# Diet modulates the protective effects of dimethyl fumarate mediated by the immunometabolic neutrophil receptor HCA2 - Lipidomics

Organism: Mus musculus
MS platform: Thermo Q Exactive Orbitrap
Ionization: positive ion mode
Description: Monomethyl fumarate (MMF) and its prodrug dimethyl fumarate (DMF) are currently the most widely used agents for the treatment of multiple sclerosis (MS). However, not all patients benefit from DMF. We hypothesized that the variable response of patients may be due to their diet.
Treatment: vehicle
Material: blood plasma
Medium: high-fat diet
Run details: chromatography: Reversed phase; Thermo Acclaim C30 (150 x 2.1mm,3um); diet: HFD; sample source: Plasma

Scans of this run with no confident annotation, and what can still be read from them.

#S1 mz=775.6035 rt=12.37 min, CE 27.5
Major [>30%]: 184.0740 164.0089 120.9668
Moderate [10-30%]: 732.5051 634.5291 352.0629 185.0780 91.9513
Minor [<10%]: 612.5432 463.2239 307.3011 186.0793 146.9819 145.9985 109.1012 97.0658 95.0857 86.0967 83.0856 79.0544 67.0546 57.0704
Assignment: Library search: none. Formula: undetermined. Small ions: 97.0658 C6H9O+, 95.0857 C7H11+, 83.0856 C6H11+. The spectrum may be mixed.

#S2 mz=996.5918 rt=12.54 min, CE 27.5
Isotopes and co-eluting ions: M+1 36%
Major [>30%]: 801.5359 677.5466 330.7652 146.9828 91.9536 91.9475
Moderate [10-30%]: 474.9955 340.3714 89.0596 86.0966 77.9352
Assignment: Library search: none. Formula: undetermined. Small ions: 89.0596 C4H9O2+, 86.0966 C5H12N+.

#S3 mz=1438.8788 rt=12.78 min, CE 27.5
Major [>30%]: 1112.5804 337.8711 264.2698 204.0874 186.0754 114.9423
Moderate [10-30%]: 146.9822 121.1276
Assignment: Ion formula probably C71H128N3O26+. Estimated probability 0.59.
Peak formulas, by exact mass: 264.2698 C18H34N+; 204.0874 C8H14NO5+; 186.0754 C8H12NO4+
Structure candidates for C71H127N3O26 [M+H]+, most likely first: GM2 d18:1/22:1, CCCCCCCCC=CCCCCCCCCCCCC(=O)NC(COC1OC(CO)C(OC2OC(CO)C(OC3OC(CO)C(O)C(O)C3NC(C)=O)C(OC3(C(=O)O)CC(O)C(NC(C)=O)C(C(O)C(O)CO)O3)C2O)C(O)C1O)C(O)C=CCCCCCCCCCCCCC 17%; GM2 d20:0/20:2, CCCCCC=CCC=CCCCCCCCCCC(=O)NC(COC1OC(CO)C(OC2OC(CO)C(OC3OC(CO)C(O)C(O)C3NC(C)=O)C(OC3(C(=O)O)CC(O)C(NC(C)=O)C(C(O)C(O)CO)O3)C2O)C(O)C1O)C(O)CCCCCCCCCCCCCCCCC 7%; GM2 d18:0/22:2, CCCCCC=CCC=CCCCCCCCCCCCC(=O)NC(COC1OC(CO)C(OC2OC(CO)C(OC3OC(CO)C(O)C(O)C3NC(C)=O)C(OC3(C(=O)O)CC(O)C(NC(C)=O)C(C(O)C(O)CO)O3)C2O)C(O)C1O)C(O)CCCCCCCCCCCCCCC 6%; GM2 d20:1/20:1, CCCCCCCCC=CCCCCCCCCCC(=O)NC(COC1OC(CO)C(OC2OC(CO)C(OC3OC(CO)C(O)C(O)C3NC(C)=O)C(OC3(C(=O)O)CC(O)C(NC(C)=O)C(C(O)C(O)CO)O3)C2O)C(O)C1O)C(O)C=CCCCCCCCCCCCCCCC 4%; other 66%

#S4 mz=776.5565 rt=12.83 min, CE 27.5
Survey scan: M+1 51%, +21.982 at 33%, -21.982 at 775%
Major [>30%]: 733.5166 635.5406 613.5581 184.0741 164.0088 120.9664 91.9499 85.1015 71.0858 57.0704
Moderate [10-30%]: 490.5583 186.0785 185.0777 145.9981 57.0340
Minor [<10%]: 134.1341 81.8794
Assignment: Ion formula probably C43H80NNaO7P+. Likely class: Glycerophospholipids. Estimated probability 0.69.
Peak formulas, by exact mass: 733.5166 C41H75NaO7P+ (C2H5N lost); 164.0088 C2H8NNaO4P+; 145.9981 C2H6NNaO3P+; 85.1015 C6H13+; 71.0858 C5H11+; 57.0704 C4H9+; 57.0340 C3H5O+

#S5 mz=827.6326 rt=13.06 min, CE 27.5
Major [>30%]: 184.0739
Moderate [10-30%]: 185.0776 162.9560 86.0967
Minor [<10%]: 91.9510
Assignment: Probably PC 38:4, C46H84NO8P, as [M+NH4]+. This ion alone may not settle the call. Estimated probability 0.71. The spectrum may be mixed.
Peak formulas, by exact mass: 184.0739 C5H15NO4P+; 86.0967 C5H12N+

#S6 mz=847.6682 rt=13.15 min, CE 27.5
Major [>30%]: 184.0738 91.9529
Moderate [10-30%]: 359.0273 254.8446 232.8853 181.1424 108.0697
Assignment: Ion formula probably C50H92N2O6P+.

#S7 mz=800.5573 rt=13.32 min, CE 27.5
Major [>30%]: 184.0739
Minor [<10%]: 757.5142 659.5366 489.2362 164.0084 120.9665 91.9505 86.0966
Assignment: Probably PC 34:0, C42H84NO8P, as [M+K]+. This ion alone may not settle the call. Estimated probability 0.84. The spectrum may be mixed.
Peak formulas, by exact mass: 757.5142 C40H79KO8P+ (C2H5N lost); 86.0966 C5H12N+

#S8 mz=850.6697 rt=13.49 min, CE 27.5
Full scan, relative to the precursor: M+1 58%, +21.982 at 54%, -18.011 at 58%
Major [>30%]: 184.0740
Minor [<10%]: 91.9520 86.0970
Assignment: C50H93NO7P+; most likely C50H92NO7P as [M+H]+. No structure assigned. Estimated probability 0.87.
Peak formulas, by exact mass: 184.0740 C5H15NO4P+

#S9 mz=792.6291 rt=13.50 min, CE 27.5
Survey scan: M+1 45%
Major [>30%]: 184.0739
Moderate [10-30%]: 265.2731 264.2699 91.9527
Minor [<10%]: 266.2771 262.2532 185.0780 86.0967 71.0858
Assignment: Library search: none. Formula: undetermined. Small ions: 86.0967 C5H12N+, 71.0858 C5H11+.

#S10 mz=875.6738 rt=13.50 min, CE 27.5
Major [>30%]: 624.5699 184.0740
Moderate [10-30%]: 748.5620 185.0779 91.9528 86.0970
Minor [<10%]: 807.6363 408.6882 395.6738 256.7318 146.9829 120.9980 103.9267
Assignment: Probably PC O-44:7, C52H92NO7P, as [M+H]+. The selected precursor is its M+1 isotope peak. Estimated probability 0.84. The spectrum may be mixed.

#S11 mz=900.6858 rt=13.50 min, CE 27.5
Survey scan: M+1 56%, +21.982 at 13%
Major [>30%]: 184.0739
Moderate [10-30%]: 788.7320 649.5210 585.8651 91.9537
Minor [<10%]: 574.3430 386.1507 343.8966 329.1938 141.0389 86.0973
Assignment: C54H95NO7P+; most likely C54H94NO7P as [M+H]+. No structure assigned. Estimated probability 0.79.
Peak formulas, by exact mass: 184.0739 C5H15NO4P+; 86.0973 C5H12N+

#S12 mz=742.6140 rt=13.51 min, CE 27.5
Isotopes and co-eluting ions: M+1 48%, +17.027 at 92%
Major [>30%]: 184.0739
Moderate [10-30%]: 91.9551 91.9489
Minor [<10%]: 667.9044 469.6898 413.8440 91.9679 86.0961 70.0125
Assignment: Ion formula probably C43H85NO6P+. This ion alone may not settle the call. Estimated probability 0.53.
Peak formulas, by exact mass: 184.0739 C5H15NO4P+; 86.0961 C5H12N+

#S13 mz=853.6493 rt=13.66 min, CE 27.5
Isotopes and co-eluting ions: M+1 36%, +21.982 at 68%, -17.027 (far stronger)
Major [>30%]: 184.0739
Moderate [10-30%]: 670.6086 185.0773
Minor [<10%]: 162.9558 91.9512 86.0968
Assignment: Ion formula probably C48H90N2O8P+. This ion alone may not settle the call. Estimated probability 0.82.
Peak formulas, by exact mass: 184.0739 C5H15NO4P+; 86.0968 C5H12N+

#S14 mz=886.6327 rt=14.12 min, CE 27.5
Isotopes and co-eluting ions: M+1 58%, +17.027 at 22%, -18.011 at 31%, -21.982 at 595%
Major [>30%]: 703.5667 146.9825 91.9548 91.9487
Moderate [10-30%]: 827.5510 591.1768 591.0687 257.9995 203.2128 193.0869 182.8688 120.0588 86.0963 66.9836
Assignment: Ion formula probably C50H90NNaO8P+. This scan alone may not settle the call.

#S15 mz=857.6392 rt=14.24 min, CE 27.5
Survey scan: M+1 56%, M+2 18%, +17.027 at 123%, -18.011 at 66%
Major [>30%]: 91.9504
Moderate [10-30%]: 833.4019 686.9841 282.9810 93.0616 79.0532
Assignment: Ion formula probably C52H90O7P+. This ion alone may not settle the call. Some main peaks are unassigned, so the spectrum may be mixed.

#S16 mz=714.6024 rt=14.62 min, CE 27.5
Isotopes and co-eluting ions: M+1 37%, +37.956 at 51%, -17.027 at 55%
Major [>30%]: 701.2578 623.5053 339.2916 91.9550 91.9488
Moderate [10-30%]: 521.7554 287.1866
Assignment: Ion formula probably C45H80NO5+. Some main peaks are unassigned, so the spectrum may be mixed.
